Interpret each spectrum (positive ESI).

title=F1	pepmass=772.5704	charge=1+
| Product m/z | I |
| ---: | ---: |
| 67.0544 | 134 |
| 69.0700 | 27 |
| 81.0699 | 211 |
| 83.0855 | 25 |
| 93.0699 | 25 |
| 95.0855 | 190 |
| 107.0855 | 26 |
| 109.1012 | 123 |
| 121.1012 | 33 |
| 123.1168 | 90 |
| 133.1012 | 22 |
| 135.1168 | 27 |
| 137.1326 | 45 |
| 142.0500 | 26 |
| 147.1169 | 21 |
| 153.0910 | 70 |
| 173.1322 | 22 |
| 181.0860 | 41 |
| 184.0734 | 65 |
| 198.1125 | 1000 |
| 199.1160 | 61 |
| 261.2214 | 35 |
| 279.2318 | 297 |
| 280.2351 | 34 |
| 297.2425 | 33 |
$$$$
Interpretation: Low-mass fragments fit 123.1168 C9H15+, 109.1012 C8H13+, 95.0855 C7H11+, 81.0699 C6H9+, 67.0544 C5H7+. RT 518 s.

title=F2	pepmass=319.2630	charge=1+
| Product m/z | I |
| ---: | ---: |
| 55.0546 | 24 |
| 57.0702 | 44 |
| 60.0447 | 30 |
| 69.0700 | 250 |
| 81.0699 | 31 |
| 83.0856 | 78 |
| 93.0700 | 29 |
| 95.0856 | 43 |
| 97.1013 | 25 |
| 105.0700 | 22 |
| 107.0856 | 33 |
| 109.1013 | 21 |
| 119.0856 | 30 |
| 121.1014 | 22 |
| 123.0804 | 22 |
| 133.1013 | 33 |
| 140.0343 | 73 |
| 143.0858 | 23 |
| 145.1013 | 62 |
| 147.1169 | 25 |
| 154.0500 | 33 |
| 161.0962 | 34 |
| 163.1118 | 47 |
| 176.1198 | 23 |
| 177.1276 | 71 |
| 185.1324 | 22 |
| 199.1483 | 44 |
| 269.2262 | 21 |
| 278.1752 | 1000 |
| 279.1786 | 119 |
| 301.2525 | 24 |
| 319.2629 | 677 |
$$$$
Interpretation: Ion C21H35O2+, likely [M+H]+ of C21H34O2; structure open. Some main peaks are unassigned, so the spectrum may be mixed. RT 519 s.

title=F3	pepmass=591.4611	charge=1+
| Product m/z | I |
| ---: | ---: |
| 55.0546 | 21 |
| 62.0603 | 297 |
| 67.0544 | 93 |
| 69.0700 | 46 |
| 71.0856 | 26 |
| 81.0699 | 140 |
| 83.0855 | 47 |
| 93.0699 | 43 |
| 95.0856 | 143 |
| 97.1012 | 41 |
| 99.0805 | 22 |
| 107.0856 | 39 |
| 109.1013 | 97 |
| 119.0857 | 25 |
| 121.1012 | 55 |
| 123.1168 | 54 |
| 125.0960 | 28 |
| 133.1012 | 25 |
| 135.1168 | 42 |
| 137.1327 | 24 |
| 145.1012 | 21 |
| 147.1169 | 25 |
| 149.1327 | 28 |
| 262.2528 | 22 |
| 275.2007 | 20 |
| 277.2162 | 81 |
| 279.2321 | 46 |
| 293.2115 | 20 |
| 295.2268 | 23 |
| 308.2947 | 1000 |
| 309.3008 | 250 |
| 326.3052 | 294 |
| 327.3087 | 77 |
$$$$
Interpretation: Composition C36H63O6+; not identified further. A better scan would help confirm this. Some main peaks are unassigned, so the spectrum may be mixed. RT 519 s.

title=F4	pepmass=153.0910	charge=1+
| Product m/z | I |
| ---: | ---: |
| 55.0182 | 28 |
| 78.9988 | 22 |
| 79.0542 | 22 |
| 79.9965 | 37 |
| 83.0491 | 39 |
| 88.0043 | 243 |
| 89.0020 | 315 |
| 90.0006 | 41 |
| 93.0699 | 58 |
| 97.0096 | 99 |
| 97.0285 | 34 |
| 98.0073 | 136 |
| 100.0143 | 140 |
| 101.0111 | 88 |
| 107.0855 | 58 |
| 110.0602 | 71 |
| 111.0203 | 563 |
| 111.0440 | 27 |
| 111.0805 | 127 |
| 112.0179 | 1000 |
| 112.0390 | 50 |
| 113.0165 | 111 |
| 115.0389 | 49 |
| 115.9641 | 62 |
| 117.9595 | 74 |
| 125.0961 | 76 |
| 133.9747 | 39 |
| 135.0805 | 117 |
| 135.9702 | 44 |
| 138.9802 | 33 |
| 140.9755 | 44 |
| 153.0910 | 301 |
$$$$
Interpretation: Composition C9H13O2+; not identified further. A better scan would help confirm this. Some main peaks are unassigned, so the spectrum may be mixed. RT 519 s.

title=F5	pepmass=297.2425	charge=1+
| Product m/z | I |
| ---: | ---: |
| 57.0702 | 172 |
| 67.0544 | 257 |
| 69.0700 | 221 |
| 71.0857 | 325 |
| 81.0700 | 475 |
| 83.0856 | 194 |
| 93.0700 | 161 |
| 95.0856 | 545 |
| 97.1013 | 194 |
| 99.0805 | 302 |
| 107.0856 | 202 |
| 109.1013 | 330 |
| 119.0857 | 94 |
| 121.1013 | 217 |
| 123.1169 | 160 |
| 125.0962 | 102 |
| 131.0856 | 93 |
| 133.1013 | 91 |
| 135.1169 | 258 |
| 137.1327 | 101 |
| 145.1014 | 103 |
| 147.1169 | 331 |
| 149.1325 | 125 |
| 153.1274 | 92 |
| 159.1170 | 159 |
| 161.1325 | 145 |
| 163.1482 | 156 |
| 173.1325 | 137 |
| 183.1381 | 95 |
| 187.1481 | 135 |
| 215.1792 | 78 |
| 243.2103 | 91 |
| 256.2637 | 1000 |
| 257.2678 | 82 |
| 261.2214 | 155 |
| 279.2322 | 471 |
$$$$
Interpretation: Composition C18H33O3+; not identified further. RT 519 s.
Peak formulas, by exact mass: 279.2322 C18H31O2+ | 261.2214 C18H29O+ | 243.2103 C18H27+ | 215.1792 C16H23+ | 183.1381 C11H19O2+ | 163.1482 C12H19+ | 161.1325 C12H17+ | 159.1170 C12H15+ | 153.1274 C10H17O+ | 149.1325 C11H17+ | 147.1169 C11H15+ | 145.1014 C11H13+ | 137.1327 C10H17+ | 135.1169 C10H15+ | 133.1013 C10H13+ | 131.0856 C10H11+ | 125.0962 C8H13O+ | 123.1169 C9H15+ | 119.0857 C9H11+ | 109.1013 C8H13+ | 107.0856 C8H11+ | 99.0805 C6H11O+ | 97.1013 C7H13+ | 95.0856 C7H11+ | 93.0700 C7H9+ | 83.0856 C6H11+ | 81.0700 C6H9+ | 71.0857 C5H11+ | 69.0700 C5H9+ | 67.0544 C5H7+ | 57.0702 C4H9+

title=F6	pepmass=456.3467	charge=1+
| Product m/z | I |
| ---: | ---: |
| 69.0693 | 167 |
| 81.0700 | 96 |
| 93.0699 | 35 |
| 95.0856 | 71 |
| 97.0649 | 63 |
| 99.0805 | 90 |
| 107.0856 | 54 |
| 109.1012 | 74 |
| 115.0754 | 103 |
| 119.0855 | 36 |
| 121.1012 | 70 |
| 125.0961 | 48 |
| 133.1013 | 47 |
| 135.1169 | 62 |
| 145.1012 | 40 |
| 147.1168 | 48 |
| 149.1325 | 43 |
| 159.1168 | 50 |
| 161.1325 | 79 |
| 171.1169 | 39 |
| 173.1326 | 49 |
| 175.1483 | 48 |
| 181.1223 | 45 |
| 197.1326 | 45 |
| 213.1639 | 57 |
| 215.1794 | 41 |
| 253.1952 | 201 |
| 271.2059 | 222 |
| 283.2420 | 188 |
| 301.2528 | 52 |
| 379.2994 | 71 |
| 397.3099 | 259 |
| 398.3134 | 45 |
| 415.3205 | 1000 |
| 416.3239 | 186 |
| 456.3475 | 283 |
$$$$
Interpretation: Tentative composition C29H46NO3+. RT 520 s.
Peak formulas, by exact mass: 456.3475 precursor | 415.3205 C27H43O3+ | 397.3099 C27H41O2+ | 379.2994 C27H39O+ | 301.2528 C21H33O+ | 283.2420 C21H31+ | 271.2059 C19H27O+ | 253.1952 C19H25+ | 215.1794 C16H23+ | 213.1639 C16H21+ | 197.1326 C15H17+ | 181.1223 C11H17O2+ | 175.1483 C13H19+ | 173.1326 C13H17+ | 161.1325 C12H17+ | 159.1168 C12H15+ | 149.1325 C11H17+ | 147.1168 C11H15+ | 145.1012 C11H13+ | 135.1169 C10H15+ | 133.1013 C10H13+ | 125.0961 C8H13O+ | 115.0754 C6H11O2+ | 109.1012 C8H13+ | 107.0856 C8H11+ | 99.0805 C6H11O+ | 97.0649 C6H9O+ | 95.0856 C7H11+ | 81.0700 C6H9+ | 69.0693 C5H9+

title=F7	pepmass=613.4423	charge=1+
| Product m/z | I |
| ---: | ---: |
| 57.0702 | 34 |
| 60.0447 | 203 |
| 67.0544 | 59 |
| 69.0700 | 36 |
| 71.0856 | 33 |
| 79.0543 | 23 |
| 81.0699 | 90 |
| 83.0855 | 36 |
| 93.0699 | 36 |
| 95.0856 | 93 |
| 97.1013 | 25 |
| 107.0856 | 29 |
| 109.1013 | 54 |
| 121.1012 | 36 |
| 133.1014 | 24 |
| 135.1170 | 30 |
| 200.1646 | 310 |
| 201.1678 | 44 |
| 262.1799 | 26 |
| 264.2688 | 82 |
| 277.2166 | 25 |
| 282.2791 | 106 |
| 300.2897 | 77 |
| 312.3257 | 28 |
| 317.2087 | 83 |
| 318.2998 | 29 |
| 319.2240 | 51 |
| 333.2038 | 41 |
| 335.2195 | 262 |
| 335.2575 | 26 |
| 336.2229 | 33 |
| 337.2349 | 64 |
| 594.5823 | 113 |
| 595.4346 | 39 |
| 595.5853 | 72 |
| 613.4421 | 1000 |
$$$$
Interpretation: Tentative composition C33H61N2O8+. A better scan would help confirm this. RT 521 s.
Peak formulas, by exact mass: 613.4421 precursor | 335.2575 C21H35O3+ | 319.2240 C15H31N2O5+ | 318.2998 C18H40NO3+ | 312.3257 C20H42NO+ | 300.2897 C18H38NO2+ | 282.2791 C18H36NO+ | 277.2166 C18H29O2+ | 264.2688 C18H34N+ | 262.1799 C16H24NO2+ | 200.1646 C11H22NO2+ | 135.1170 C10H15+ | 133.1014 C10H13+ | 109.1013 C8H13+ | 107.0856 C8H11+ | 97.1013 C7H13+ | 95.0856 C7H11+ | 93.0699 C7H9+ | 83.0855 C6H11+ | 81.0699 C6H9+ | 79.0543 C6H7+ | 71.0856 C5H11+ | 69.0700 C5H9+ | 67.0544 C5H7+ | 60.0447 C2H6NO+ | 57.0702 C4H9+

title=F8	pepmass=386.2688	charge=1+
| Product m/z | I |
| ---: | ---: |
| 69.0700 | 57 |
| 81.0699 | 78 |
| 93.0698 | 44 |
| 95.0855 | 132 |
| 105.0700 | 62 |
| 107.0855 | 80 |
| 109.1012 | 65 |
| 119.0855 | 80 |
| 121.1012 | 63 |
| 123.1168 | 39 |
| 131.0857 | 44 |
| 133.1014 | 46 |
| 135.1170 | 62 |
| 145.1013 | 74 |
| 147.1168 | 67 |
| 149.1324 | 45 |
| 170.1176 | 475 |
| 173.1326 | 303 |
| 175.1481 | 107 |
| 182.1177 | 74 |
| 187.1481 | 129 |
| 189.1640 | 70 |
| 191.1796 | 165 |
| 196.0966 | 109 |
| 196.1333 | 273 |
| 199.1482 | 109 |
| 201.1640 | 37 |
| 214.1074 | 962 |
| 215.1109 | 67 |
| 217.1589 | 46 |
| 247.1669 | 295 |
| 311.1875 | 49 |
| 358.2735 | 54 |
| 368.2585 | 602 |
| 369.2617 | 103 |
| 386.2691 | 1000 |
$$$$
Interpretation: Ion C24H36NO3+, likely [M+H]+ of C24H35NO3; structure open. RT 522 s.
Peak formulas, by exact mass: 386.2691 precursor | 368.2585 C24H34NO2+ | 358.2735 C23H36NO2+ | 217.1589 C15H21O+ | 199.1482 C15H19+ | 196.1333 C11H18NO2+ | 196.0966 C10H14NO3+ | 191.1796 C14H23+ | 189.1640 C14H21+ | 187.1481 C14H19+ | 182.1177 C10H16NO2+ | 175.1481 C13H19+ | 173.1326 C13H17+ | 170.1176 C9H16NO2+ | 149.1324 C11H17+ | 147.1168 C11H15+ | 145.1013 C11H13+ | 135.1170 C10H15+ | 133.1014 C10H13+ | 131.0857 C10H11+ | 123.1168 C9H15+ | 119.0855 C9H11+ | 109.1012 C8H13+ | 107.0855 C8H11+ | 105.0700 C8H9+ | 95.0855 C7H11+ | 93.0698 C7H9+ | 81.0699 C6H9+ | 69.0700 C5H9+

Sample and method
Organism or sample type: Alternaria
Instrument: Q Exactive
Method: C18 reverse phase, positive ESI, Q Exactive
Time: 3 weeks
Extract: ethyl acetate
Material: fungal culture extract
Data set: Chemical and Genetic Fungal Diversity
